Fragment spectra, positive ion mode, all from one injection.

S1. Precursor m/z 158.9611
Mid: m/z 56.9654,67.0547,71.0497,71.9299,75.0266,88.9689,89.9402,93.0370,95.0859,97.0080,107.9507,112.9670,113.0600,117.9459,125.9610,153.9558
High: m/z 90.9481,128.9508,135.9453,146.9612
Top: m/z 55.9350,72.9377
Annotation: Likely inorganic or metal-containing ion. Confidence 0.80. Retention time: 5.1 min.

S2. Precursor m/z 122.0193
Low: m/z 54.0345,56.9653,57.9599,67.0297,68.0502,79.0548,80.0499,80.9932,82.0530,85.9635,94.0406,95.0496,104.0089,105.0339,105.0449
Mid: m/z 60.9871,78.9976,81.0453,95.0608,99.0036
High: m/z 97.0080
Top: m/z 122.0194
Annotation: Unknown. Retention time: 5.1 min.

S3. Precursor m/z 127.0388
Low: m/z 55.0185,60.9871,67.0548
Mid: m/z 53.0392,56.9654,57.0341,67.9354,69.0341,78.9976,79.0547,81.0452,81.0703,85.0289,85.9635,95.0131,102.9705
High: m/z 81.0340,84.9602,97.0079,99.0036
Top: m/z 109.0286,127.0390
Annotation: Ion formula C6H7O3+; adduct and structure open. Retention time: 5.0 min.

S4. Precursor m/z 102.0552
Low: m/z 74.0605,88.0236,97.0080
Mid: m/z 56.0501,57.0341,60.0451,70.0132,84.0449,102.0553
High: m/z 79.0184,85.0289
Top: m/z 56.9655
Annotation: Best ion formula, uncertain: C4H8NO2+. Some main peaks are unassigned, so the spectrum may be mixed. Retention time: 5.1 min.

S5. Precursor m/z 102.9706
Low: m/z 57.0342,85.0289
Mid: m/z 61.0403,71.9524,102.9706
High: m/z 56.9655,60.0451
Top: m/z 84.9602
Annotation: Likely calcium adduct ion: CaC2H2NNa+. Confidence 0.59. Retention time: 5.1 min.

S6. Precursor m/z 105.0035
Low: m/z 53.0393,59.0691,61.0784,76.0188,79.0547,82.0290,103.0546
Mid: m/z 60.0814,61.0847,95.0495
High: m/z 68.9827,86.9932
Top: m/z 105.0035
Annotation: Mass differences fit H2O to 86.9932, 2 H2O to 68.9827. Retention time: 5.1 min.

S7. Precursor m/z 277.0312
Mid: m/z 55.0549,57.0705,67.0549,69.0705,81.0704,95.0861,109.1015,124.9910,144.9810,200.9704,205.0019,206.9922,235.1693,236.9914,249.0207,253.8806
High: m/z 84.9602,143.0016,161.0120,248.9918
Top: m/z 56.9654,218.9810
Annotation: Best ion formula, uncertain: C11H10NaO7+. Another ion of the same compound would help confirm this. Some main peaks are unassigned, so the spectrum may be mixed. Retention time: 5.0 min.

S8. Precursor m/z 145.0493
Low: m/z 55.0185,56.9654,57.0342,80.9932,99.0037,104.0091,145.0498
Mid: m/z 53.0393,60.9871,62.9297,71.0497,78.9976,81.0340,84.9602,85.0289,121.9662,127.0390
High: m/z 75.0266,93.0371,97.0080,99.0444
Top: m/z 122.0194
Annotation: Ion formula C6H9O4+; adduct and structure open. Some main peaks are unassigned, so the spectrum may be mixed. Retention time: 5.1 min.

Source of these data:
Organism or sample type: Arabidopsis thaliana
MS platform: Q Exactive
Study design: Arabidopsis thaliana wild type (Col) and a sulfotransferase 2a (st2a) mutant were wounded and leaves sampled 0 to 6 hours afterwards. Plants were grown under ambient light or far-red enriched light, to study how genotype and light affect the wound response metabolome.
Sample: time: 1 h after wounding; genotype: sulfotransferase 2a mutant; method: C18 reverse phase, positive ESI, Q Exactive; setting: far-red enriched light; material: leaves; extract: methanol-water (1:1); treatment: wounding
Project: Athaliana WT mutant 0-6h positive mode
